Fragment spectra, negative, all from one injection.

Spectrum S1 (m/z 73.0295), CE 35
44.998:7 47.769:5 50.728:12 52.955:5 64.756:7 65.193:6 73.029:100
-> The ion is C3H5O2-. This scan alone may not settle the call. Retention time: 0.6 min.

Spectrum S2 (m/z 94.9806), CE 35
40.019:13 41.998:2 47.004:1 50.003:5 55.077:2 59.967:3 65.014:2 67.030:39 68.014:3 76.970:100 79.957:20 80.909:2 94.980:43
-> Reads as inorganic or metal-containing ion. Confidence 0.80. Retention time: 0.6 min.

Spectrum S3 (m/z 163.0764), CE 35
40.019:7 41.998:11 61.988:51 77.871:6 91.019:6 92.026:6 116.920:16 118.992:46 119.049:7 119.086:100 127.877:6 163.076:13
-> The ion is C10H11O2-. Much of the strong signal is not assigned to this ion. Retention time: 0.6 min.

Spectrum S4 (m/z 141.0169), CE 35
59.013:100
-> The ion is C4H6NaO4-. Another ion of the same compound would help confirm this. Confidence 0.92. Retention time: 0.7 min.

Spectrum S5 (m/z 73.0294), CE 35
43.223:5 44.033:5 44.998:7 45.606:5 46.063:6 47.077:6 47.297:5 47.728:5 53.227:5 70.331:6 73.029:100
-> The ion is C3H5O2-. Retention time: 0.7 min.

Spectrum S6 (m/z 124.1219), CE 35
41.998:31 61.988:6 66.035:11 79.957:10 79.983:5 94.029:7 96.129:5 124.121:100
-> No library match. No confident formula. Retention time: 0.7 min.

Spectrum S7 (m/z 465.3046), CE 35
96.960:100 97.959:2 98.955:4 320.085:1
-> [M-H]- of C27H46O4S; best candidate, uncertain: cholesterol sulfate, CC(C)CCCC(C)C1CCC2C3CC=C4CC(OS(=O)(=O)O)CCC4(C)C3CCC12C. Confidence 0.52. Retention time: 0.9 min.
Possible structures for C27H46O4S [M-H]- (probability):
cholesterol sulfate, CC(C)CCCC(C)C1CCC2C3CC=C4CC(OS(=O)(=O)O)CCC4(C)C3CCC12C: 0.52
other: 0.48

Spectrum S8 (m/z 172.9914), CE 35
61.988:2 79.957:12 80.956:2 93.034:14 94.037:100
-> The ion is C6H5O4S-. This scan alone may not settle the call. Much of the strong signal is not assigned to this ion. Retention time: 0.9 min.

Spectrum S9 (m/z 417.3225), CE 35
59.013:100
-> The ion is C23H45O6-. This scan alone may not settle the call. Confidence 0.92. Retention time: 1.1 min.

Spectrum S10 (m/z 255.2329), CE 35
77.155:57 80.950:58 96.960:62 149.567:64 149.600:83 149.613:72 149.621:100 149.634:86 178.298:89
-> Ion formula probably C16H31O2-. This scan alone may not settle the call. Much of the strong signal is not assigned to this ion. Retention time: 1.1 min.

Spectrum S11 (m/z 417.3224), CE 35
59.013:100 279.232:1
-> Ion formula probably C23H45O6-. Confidence 0.89. Retention time: 1.2 min.

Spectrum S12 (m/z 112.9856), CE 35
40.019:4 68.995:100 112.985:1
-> [M-H]- of C2HF3O2; a weak lead is Trifluoroacetic acid, O=C(O)C(F)(F)F or something close to it. Confidence 0.52. Retention time: 1.3 min.
Possible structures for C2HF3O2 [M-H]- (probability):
Trifluoroacetic acid, O=C(O)C(F)(F)F: 0.49
other: 0.51

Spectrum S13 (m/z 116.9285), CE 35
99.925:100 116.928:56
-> Reads as inorganic or metal-containing ion. This scan alone may not settle the call. Confidence 0.78. Retention time: 1.3 min.

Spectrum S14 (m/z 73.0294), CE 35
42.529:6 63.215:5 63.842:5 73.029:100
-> The ion is C3H5O2-. This scan alone may not settle the call. Retention time: 1.6 min.

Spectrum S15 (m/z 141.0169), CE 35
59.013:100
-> The ion is C4H6NaO4-. Another ion of the same compound would help confirm this. Confidence 0.91. Retention time: 1.7 min.

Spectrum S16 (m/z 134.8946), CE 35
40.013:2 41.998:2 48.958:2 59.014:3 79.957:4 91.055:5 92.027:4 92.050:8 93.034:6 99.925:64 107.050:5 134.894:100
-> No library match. No confident formula. Retention time: 1.8 min.

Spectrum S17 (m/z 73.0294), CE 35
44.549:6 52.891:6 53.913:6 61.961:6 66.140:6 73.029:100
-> The ion is C3H5O2-. This scan alone may not settle the call. Retention time: 1.8 min.

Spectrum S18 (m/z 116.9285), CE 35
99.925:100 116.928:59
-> Reads as inorganic or metal-containing ion. This scan alone may not settle the call. Confidence 0.78. Retention time: 1.9 min.

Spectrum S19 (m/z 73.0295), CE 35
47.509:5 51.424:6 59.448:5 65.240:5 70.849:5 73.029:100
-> The ion is C3H5O2-. This scan alone may not settle the call. Retention time: 1.9 min.

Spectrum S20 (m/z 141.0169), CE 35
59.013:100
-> The ion is C4H6NaO4-. Another ion of the same compound would help confirm this. Confidence 0.93. Retention time: 1.9 min.

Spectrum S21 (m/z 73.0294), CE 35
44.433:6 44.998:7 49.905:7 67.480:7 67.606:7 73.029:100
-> The ion is C3H5O2-. This scan alone may not settle the call. Retention time: 2.0 min.

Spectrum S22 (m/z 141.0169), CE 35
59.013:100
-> The ion is C4H6NaO4-. Another ion of the same compound would help confirm this. Confidence 0.97. Retention time: 2.0 min.

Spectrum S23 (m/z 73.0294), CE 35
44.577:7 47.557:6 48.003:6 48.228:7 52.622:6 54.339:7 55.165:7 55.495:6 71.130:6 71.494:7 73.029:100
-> The ion is C3H5O2-. This scan alone may not settle the call. Retention time: 2.1 min.

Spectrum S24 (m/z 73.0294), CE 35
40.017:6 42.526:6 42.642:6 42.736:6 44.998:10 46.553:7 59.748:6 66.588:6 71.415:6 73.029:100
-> The ion is C3H5O2-. This scan alone may not settle the call. Retention time: 2.2 min.

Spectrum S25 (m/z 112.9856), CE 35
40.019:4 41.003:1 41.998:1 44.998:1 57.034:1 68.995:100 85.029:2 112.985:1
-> [M-H]- of C2HF3O2; best candidate, uncertain: Trifluoroacetic acid, O=C(O)C(F)(F)F. Confidence 0.66. Retention time: 2.3 min.
Possible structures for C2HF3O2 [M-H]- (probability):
Trifluoroacetic acid, O=C(O)C(F)(F)F: 0.66
other: 0.34

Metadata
Species: Homo sapiens
Mass spectrometer: Thermo Orbitrap Fusion Lumos Tribrid
Preparation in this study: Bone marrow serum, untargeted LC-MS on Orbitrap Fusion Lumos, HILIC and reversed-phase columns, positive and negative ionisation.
Method: HILIC negative
Treatment: CD19 CAR T cell therapy
Material: bone marrow serum
Time: day 28 after CAR T infusion
Clinical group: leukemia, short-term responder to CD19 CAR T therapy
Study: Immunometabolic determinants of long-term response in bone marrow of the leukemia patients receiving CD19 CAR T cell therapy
